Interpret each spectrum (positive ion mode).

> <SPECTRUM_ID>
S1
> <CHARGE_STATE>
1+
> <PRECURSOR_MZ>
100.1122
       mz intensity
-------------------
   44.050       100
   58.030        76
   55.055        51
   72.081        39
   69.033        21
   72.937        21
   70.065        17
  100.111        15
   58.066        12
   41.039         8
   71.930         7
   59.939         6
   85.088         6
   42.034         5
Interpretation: Tentative composition C6H14N+. This spectrum alone may not be enough to confirm it. Estimated probability 0.84.
Chance of each structure for C6H13N [M+H]+: CC1CCCCN1 (9%); Cyclohexylamine, NC1CCCCC1 (5%); something else (86%)
Fragment ions: 41.039 = C3H5+; 42.034 = C2H4N+; 44.050 = C2H6N+; 55.055 = C4H7+; 70.065 = C4H8N+; 72.081 = C4H10N+; 100.111 = C6H14N+ precursor

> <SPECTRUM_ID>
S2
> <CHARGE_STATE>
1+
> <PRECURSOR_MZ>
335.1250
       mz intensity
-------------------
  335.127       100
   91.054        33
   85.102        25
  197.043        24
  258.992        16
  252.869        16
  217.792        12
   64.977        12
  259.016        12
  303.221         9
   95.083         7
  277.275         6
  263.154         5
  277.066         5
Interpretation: Small ions: 91.054 C7H7+, 85.102 C6H13+. Tentative formulas, best first: C14H24O7P+, score 0.18.

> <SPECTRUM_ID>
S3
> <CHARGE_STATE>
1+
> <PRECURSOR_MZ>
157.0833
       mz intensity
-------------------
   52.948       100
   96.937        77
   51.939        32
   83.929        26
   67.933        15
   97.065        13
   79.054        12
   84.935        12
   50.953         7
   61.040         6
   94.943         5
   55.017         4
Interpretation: Reads as inorganic or metal-containing ion. Estimated probability 0.80.

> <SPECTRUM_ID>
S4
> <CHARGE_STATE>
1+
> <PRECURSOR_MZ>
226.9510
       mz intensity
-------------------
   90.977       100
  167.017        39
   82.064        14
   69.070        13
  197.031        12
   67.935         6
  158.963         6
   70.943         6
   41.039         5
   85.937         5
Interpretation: No annotation.

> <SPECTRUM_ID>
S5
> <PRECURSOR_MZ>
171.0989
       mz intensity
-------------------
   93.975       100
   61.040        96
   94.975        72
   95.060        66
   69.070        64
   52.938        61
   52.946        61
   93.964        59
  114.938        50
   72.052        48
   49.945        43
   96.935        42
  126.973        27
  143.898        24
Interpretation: Small ions: 95.060 C5H7N2+.

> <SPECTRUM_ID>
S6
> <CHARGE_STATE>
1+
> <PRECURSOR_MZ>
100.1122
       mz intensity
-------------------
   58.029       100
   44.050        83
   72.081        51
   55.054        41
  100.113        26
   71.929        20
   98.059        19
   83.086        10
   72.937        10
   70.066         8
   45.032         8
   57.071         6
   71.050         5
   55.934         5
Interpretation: Tentative composition C6H14N+. This spectrum alone may not be enough to confirm it. Estimated probability 0.84.
Chance of each structure for C6H13N [M+H]+: CC1CCCCN1 (9%); Cyclohexylamine, NC1CCCCC1 (5%); something else (86%)
Fragment ions: 44.050 = C2H6N+; 55.054 = C4H7+; 57.071 = C4H9+; 70.066 = C4H8N+; 72.081 = C4H10N+; 83.086 = C6H11+; 100.113 = C6H14N+ precursor

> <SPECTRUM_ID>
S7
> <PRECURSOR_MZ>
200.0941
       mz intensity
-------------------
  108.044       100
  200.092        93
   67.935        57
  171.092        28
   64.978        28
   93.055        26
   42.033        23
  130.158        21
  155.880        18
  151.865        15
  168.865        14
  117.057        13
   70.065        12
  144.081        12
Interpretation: Small ions: 171.092 C11H11N2+, 144.081 C10H10N+, 70.065 C4H8N+, 42.033 C2H4N+.

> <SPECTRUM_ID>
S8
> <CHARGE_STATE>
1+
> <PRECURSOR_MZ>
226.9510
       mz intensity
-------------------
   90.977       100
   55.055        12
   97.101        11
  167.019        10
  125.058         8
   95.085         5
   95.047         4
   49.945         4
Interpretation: Unassigned.

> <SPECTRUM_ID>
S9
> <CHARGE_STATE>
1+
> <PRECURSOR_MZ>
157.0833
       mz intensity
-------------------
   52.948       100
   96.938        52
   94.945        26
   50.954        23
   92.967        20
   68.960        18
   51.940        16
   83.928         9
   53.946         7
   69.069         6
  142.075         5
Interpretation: Reads as inorganic or metal-containing ion. Estimated probability 0.80.

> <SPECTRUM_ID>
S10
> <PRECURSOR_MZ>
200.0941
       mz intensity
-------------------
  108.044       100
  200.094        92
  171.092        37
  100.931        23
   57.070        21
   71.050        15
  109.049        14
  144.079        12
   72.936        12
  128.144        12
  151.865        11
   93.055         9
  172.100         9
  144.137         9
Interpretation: Small ions: 93.055 C3H9O3+, 57.070 C4H9+.

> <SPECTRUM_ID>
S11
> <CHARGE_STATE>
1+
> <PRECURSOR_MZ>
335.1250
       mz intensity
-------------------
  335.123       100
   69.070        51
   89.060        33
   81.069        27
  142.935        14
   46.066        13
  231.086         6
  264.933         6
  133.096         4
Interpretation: Small ions: 133.096 C5H13N2O2+, 89.060 C4H9O2+, 81.069 C6H9+, 69.070 C5H9+, 46.066 C2H8N+. Tentative formulas, best first: C17H15N6O2+, score 0.12; C16H19N2O6+, score 0.08.

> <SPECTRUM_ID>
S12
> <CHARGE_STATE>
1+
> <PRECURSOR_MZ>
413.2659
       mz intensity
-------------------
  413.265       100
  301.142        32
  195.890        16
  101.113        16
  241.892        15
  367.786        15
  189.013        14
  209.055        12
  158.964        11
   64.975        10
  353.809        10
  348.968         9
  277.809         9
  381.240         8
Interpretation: Tentative composition C24H38NaO4+.

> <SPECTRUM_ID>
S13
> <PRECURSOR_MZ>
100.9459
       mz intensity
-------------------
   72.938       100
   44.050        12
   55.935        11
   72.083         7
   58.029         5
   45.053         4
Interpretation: Reads as inorganic or metal-containing ion. Estimated probability 0.80.

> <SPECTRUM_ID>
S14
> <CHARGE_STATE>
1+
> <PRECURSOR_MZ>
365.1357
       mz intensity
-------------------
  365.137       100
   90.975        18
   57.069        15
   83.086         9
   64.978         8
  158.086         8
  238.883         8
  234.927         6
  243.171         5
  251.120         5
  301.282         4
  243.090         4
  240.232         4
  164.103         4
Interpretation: Small ions: 83.086 C6H11+, 57.069 C4H9+.

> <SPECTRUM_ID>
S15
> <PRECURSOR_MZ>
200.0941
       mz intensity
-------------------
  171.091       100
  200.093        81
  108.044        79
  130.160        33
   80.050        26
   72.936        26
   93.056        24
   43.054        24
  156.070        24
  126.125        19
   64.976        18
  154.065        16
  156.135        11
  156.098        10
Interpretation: Small ions: 171.091 C11H11N2+, 80.050 C5H6N+, 43.054 C3H7+.

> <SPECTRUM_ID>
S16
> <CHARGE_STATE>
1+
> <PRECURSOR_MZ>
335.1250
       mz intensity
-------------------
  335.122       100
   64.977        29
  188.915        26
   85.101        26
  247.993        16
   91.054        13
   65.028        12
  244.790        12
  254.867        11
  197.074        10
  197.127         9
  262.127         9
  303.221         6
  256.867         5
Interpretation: Small ions: 91.054 C7H7+, 85.101 C6H13+.

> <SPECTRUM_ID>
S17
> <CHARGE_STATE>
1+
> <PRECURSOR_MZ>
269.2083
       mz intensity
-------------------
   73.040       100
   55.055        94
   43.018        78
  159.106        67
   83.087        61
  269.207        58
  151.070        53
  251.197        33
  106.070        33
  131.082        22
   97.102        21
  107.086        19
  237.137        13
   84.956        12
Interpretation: Neutral losses: H2O to 251.197. Small ions: 55.055 C4H7+, 43.018 C2H3O+.

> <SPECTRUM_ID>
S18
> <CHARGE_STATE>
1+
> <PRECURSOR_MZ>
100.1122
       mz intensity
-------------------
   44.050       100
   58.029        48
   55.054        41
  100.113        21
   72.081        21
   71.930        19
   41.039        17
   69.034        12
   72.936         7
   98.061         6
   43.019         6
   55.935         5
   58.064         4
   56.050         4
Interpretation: Tentative composition C6H14N+. This spectrum alone may not be enough to confirm it. Estimated probability 0.84.
Chance of each structure for C6H13N [M+H]+: CC1CCCCN1 (9%); Cyclohexylamine, NC1CCCCC1 (5%); something else (86%)
Fragment ions: 41.039 = C3H5+; 44.050 = C2H6N+; 55.054 = C4H7+; 56.050 = C3H6N+; 58.064 = C3H8N+; 72.081 = C4H10N+; 100.113 = C6H14N+ precursor

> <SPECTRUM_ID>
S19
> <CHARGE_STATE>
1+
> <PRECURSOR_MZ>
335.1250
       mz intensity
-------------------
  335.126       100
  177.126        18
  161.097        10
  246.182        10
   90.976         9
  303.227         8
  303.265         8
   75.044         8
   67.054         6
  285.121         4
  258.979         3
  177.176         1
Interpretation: Small ions: 75.044 C3H7O2+, 67.054 C5H7+.

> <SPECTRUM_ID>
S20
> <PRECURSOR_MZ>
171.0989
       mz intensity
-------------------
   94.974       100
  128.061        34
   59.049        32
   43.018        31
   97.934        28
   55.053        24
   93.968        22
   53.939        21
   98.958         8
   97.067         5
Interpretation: Small ions: 59.049 C3H7O+.

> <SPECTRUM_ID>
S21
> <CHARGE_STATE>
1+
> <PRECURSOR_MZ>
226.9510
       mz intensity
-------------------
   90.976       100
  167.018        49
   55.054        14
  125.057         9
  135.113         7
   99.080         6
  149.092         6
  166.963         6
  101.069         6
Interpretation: No annotation.

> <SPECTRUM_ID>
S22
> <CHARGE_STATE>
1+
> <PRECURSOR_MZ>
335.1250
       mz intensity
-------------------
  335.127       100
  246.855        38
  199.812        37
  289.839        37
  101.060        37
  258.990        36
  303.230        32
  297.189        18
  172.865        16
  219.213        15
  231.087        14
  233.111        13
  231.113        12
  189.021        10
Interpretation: Small ions: 101.060 C5H9O2+.

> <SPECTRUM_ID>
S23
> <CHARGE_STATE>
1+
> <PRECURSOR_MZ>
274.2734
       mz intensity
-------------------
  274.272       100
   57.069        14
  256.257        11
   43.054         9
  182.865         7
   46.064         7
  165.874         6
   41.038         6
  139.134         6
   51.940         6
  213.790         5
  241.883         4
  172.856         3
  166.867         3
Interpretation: Ion C16H36NO2+, likely [M+H]+ of C16H35NO2; structure open.

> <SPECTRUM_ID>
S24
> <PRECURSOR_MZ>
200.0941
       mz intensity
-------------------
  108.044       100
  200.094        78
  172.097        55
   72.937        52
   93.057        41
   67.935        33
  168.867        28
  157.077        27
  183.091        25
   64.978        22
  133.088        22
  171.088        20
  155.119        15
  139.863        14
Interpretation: Unassigned.

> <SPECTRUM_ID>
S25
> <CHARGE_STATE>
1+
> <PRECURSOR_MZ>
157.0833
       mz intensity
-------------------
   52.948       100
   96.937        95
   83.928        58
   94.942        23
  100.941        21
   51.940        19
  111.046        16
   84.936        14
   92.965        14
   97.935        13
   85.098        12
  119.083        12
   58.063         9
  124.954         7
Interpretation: Reads as inorganic or metal-containing ion. Estimated probability 0.80.

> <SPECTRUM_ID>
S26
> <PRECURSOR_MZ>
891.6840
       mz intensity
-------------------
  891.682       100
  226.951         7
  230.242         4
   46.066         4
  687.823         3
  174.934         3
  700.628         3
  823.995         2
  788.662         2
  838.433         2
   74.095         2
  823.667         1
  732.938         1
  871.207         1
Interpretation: Ion formula C55H96KO6+; adduct and structure open. Another ion of the same compound would help confirm this.

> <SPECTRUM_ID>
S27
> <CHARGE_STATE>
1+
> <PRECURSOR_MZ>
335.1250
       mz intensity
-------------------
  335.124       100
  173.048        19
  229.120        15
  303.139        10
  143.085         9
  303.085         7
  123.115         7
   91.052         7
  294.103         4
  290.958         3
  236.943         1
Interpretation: Tentative composition C19H20NaO4+.

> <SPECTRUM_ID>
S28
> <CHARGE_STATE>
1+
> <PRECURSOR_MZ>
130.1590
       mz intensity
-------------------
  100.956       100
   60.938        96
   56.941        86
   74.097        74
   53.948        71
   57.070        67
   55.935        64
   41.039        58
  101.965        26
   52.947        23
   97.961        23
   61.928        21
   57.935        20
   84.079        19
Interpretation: Ion formula C8H20N+; adduct and structure open. Some main peaks are unassigned, so the spectrum may be mixed.

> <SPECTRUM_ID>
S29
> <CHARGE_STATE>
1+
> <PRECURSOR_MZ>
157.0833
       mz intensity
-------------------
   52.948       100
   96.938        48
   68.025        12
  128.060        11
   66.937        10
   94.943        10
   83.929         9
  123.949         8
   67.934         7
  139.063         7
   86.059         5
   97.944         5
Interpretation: Reads as inorganic or metal-containing ion. Estimated probability 0.80.

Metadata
Species: Homo sapiens
Acquired on: 6545 Q-TOF LC/MS
Dataset: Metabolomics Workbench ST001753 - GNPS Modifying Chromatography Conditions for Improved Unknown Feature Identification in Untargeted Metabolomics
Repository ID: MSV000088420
